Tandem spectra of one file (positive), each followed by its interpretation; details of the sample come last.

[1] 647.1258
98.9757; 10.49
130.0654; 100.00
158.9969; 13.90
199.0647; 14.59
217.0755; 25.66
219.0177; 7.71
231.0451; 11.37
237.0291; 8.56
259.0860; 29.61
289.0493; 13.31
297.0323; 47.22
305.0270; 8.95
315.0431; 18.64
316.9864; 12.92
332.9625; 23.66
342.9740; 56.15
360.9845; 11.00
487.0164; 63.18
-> Small ions: 130.0654 C9H8N+. Often a marker: 130.0654 (indole methylene); isomers are possible. Candidate ion formulas, none certain: C21H33N2O17P2+ (score 0.10, explains 100%). Retention 0.8 min.

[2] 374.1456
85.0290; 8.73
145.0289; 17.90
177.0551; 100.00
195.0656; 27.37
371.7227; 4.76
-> Tentatively COc1cc(C=CC(=O)O)ccc1OC1OC(CO)C(O)C(O)C1O or a related isomer (C16H20O9, [M+NH4]+). Likely class: Organooxygen compounds. Estimated probability 0.60. Retention 1.8 min.
Peaks:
m/z 85.0290 C4H5O2+
m/z 145.0289 C9H5O2+
m/z 177.0551 C10H9O3+
m/z 195.0656 C10H11O4+
Candidates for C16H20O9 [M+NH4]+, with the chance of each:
COc1cc(C=CC(=O)O)ccc1OC1OC(CO)C(O)C(O)C1O: 0.60
Feruloyl Hexoside, COc1cc(C=CC(=O)OC2OC(CO)C(O)C(O)C2O)ccc1O: 0.12
something else: 0.28

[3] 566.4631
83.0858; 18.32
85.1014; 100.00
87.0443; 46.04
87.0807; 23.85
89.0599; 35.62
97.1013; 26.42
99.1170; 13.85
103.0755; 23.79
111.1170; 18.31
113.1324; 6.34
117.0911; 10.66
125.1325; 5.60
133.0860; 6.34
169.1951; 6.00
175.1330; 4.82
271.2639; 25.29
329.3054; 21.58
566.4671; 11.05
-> Likely formula C30H60O8 ([M+NH4]+, ion C30H64NO8+). Estimated probability 0.85. Retention 8.3 min.
Peaks:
m/z 83.0858 C6H11+
m/z 85.1014 C6H13+
m/z 87.0443 C4H7O2+
m/z 87.0807 C5H11O+
m/z 97.1013 C7H13+
m/z 99.1170 C7H15+
m/z 103.0755 C5H11O2+
m/z 111.1170 C8H15+
m/z 113.1324 C8H17+
m/z 117.0911 C6H13O2+
m/z 125.1325 C9H17+
m/z 169.1951 C12H25+
m/z 175.1330 C9H19O3+
m/z 271.2639 C17H35O2+
m/z 329.3054 C20H41O3+
m/z 566.4671 C30H64NO8+ precursor

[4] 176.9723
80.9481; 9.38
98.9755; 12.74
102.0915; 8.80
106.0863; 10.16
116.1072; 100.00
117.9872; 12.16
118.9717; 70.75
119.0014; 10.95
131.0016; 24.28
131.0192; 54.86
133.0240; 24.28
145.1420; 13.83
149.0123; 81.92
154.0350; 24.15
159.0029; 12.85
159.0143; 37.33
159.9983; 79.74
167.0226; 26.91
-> Not annotated. Retention 0.3 min.

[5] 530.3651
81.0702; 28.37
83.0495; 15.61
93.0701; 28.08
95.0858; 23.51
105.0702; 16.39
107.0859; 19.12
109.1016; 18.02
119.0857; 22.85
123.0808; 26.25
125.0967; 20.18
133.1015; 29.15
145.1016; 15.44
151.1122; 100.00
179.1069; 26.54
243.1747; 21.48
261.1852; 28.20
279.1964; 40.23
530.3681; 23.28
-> Small ions: 151.1122 C10H15O+, 145.1016 C11H13+, 133.1015 C10H13+, 125.0967 C8H13O+, 123.0808 C8H11O+, 119.0857 C9H11+, 109.1016 C8H13+, 107.0859 C8H11+, 105.0702 C8H9+, 95.0858 C7H11+, 93.0701 C7H9+, 83.0495 C5H7O+, 81.0702 C6H9+. Candidate ion formulas, none certain: C35H48NO3+ (score 0.39, explains 100%). Retention 5.8 min.

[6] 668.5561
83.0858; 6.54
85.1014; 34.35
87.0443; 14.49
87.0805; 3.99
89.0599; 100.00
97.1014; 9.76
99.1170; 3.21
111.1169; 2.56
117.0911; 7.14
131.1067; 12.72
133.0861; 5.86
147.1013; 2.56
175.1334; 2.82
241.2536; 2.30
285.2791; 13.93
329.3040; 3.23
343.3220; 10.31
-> Small ions: 133.0861 C6H13O3+, 117.0911 C6H13O2+, 97.1014 C7H13+, 89.0599 C4H9O2+, 87.0443 C4H7O2+, 85.1014 C6H13+, 83.0858 C6H11+. Often a marker: 89.0599 (polyethylene glycol unit); isomers are possible. Retention 8.5 min.

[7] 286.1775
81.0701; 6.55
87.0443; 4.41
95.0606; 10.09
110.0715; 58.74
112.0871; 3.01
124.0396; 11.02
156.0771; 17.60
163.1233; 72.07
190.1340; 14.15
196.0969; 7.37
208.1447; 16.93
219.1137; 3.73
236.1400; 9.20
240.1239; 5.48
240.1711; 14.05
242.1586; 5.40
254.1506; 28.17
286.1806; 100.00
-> Neutral losses: CH4O to 254.1506, CH2O2 to 240.1711. Candidate ion formulas, none certain: C13H24N3O4+ (score 0.51, explains 89%). The first would be C13H23N3O4 as [M+H]+. If C13H24N3O4+: fragment formulas: 254.1506 C12H20N3O3+, 240.1711 C12H22N3O2+, 240.1239 C12H18NO4+, 236.1400 C12H18N3O2+, 219.1137 C12H15N2O2+, 208.1447 C11H18N3O+, 196.0969 C10H14NO3+, 190.1340 C11H16N3+, 163.1233 C10H15N2+, 156.0771 C6H10N3O2+, 124.0396 C6H6NO2+, 112.0871 C5H10N3+, 110.0715 C5H8N3+, 95.0606 C5H7N2+, 87.0443 C4H7O2+, 81.0701 C6H9+. Retention 0.4 min.

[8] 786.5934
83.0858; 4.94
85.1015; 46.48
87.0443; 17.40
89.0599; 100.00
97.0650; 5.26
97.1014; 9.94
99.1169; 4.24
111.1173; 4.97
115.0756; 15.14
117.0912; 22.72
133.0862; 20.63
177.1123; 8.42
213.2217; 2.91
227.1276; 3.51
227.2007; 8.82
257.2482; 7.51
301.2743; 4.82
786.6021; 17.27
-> Likely formula C40H80O13 ([M+NH4]+, ion C40H84NO13+). Estimated probability 0.84. Retention 7.5 min.
Peaks:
m/z 83.0858 C6H11+
m/z 85.1015 C6H13+
m/z 87.0443 C4H7O2+
m/z 89.0599 C4H9O2+
m/z 97.0650 C6H9O+
m/z 97.1014 C7H13+
m/z 99.1169 C7H15+
m/z 111.1173 C8H15+
m/z 115.0756 C6H11O2+
m/z 117.0912 C6H13O2+
m/z 133.0862 C6H13O3+
m/z 177.1123 C8H17O4+
m/z 227.2007 C14H27O2+
m/z 257.2482 C16H33O2+
m/z 301.2743 C18H37O3+
m/z 786.6021 C40H84NO13+ precursor
Candidates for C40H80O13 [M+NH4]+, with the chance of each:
CCCCCCCCCCCCOCCOCCOCCOCCOCCOCCOCCOCCOCCOCCOCCOC(=O)CCCCC: 0.10
C=C(C)COCCOCCOCCOCCOCCOCCOCCOCCOCCOCCOCCOCCOCCCCCCCCCCCC (in silico): 0.08
something else: 0.82

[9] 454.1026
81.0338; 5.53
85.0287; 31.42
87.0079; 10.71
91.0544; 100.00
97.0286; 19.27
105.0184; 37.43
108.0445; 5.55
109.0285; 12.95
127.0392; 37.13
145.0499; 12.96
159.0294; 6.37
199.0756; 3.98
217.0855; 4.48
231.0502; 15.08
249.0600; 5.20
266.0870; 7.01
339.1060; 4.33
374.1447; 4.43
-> Ion formula probably C16H24NO12S+. Estimated probability 0.63. Retention 2.6 min.
Peaks:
m/z 81.0338 C5H5O+
m/z 85.0287 C4H5O2+
m/z 87.0079 C3H3O3+
m/z 91.0544 C7H7+
m/z 97.0286 C5H5O2+
m/z 105.0184 C3H5O4+
m/z 109.0285 C6H5O2+
m/z 127.0392 C6H7O3+
m/z 145.0499 C6H9O4+
m/z 159.0294 C6H7O5+
m/z 217.0855 C13H13O3+
m/z 231.0502 C9H11O7+
m/z 249.0600 C9H13O8+
m/z 266.0870 C9H16NO8+
m/z 374.1447 C16H24NO9+ (SO3 lost)

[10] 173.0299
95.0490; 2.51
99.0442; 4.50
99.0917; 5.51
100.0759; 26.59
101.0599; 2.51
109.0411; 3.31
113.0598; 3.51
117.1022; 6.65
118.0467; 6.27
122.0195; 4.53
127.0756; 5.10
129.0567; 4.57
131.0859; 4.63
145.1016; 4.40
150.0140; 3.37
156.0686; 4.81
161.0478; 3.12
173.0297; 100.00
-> Not annotated. Retention 0.8 min.

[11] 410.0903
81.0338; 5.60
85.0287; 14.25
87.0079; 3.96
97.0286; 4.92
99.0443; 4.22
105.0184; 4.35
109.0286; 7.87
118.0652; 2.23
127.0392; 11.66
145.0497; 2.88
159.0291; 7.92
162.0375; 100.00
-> Candidate ion formulas, none certain: C18H20NO8S+ (score 0.56, explains 100%). If C18H20NO8S+: peaks explained: 162.0375 C9H8NS+, 159.0291 C6H7O5+, 127.0392 C6H7O3+, 109.0286 C6H5O2+, 105.0184 C3H5O4+, 99.0443 C5H7O2+, 97.0286 C5H5O2+, 85.0287 C4H5O2+, 81.0338 C5H5O+. Retention 2.6 min.

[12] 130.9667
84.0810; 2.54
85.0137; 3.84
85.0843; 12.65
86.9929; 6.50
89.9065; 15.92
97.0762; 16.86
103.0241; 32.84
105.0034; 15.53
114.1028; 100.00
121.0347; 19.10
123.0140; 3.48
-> Unknown. Retention 0.3 min.

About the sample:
Study organism: Homo sapiens
MS platform: Q Exactive
Setting: house
Extract: ethanol
Material: surface swab
Study: Homechem LCMS data
Repository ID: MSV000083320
